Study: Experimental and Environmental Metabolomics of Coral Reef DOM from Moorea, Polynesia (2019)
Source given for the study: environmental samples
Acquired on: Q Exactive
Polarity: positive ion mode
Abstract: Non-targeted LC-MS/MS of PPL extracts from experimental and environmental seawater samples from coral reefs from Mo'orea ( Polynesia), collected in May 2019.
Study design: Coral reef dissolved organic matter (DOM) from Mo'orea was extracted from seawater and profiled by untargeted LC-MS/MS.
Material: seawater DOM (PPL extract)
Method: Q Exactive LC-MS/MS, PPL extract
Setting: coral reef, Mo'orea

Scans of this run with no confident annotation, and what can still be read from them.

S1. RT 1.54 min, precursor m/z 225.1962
107.0856 3 C8H11+
119.0856 4 C9H11+
123.1169 14 C9H15+
149.0602 4
152.1071 39 C9H14NO+ (C4H11N lost)
165.0910 6
179.1062 4
207.1131 6
208.1697 7 C13H22NO+ (NH3 lost)
225.1962 100 precursor
Likely formula C13H24N2O ([M+H]+, ion C13H25N2O+).

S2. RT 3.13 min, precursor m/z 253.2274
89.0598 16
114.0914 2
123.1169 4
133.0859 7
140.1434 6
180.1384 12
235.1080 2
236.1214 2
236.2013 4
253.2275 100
Losses from the precursor: NH3 to 236.2013. Low-mass fragments fit 140.1434 C9H18N+, 123.1169 C9H15+, 114.0914 C6H12NO+.

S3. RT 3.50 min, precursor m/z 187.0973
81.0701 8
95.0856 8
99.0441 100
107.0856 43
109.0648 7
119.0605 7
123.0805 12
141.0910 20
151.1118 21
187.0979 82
Losses from the precursor: CH2O2 to 141.0910, CH2O2 + H2O to 123.0805. Low-mass fragments fit 141.0910 C8H13O2+, 123.0805 C8H11O+, 119.0605 C7H7N2+, 109.0648 C7H9O+, 107.0856 C8H11+, 99.0441 C5H7O2+, 95.0856 C7H11+, 81.0701 C6H9+.

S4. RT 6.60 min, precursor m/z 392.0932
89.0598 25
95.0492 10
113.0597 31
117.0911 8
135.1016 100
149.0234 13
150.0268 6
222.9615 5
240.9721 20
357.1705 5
Low-mass fragments fit 135.1016 C6H15O3+, 117.0911 C6H13O2+, 113.0597 C6H9O2+, 95.0492 C6H7O+, 89.0598 C4H9O2+. Tentative formulas, best first: C13H18N3O11+, score 0.19.

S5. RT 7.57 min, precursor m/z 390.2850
95.0857 14 C7H11+
99.0442 13 C5H7O2+
107.0854 14 C8H11+
137.0960 13 C9H13O+
139.1119 30 C9H15O+
140.1071 12
155.1067 53 C9H15O2+
167.1065 11 C10H15O2+
183.1014 15 C10H15O3+
279.0414 100
Composition C20H40NO6+; not identified further.

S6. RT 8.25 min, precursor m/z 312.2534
99.0441 9 C5H7O2+
119.0856 15 C9H11+
133.0649 9 C9H9O+
161.0599 14
173.1326 8
189.1639 18
207.1745 23 C14H23O+
231.1745 40 C16H23O+ (C2H11NO2 lost)
249.1851 100 C16H25O2+ (C2H9NO lost)
267.1957 15 C16H27O3+ (C2H7N lost)
Likely formula C18H30O3 ([M+NH4]+, ion C18H34NO3+).

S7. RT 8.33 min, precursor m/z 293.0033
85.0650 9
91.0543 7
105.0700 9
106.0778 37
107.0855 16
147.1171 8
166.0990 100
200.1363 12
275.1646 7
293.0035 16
Low-mass fragments fit 91.0543 C7H7+, 85.0650 C5H9O+.

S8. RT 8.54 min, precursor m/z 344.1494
109.0649 17 C7H9O+
110.0602 31 C6H8NO+
121.0649 11 C8H9O+
123.0806 14 C8H11O+
153.0912 12 C9H13O2+
193.1228 11 C12H17O2+
230.1178 34 C14H16NO2+
258.1126 100 C15H16NO3+ (C4H6O2 lost)
316.1547 13 C18H22NO4+ (CO lost)
327.1603 14
Best ion formula, uncertain: C19H22NO5+. This ion alone may not settle the call.

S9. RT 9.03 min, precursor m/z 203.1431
101.0598 75
107.0857 32 C8H11+ (C6H8O lost)
119.0855 33 C9H11+ (C5H8O lost)
143.0859 39 C11H11+ (C3H8O lost)
145.1013 72 C11H13+ (C3H6O lost)
157.1013 50 C12H13+ (C2H6O lost)
159.1171 43 C12H15+ (C2H4O lost)
185.0963 34
185.1325 57 C14H17+ (H2O lost)
203.1433 100 precursor
Composition C14H19O+; not identified further.

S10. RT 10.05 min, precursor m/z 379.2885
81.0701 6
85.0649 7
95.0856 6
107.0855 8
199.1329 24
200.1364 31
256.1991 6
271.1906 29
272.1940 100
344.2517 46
Best ion formula, uncertain: C19H40NO6+. The selected precursor is its M+1 isotope peak.

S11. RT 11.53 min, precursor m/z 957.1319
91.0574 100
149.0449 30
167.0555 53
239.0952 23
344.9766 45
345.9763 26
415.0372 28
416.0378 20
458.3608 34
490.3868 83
Low-mass fragments fit 149.0449 C5H9O5+.
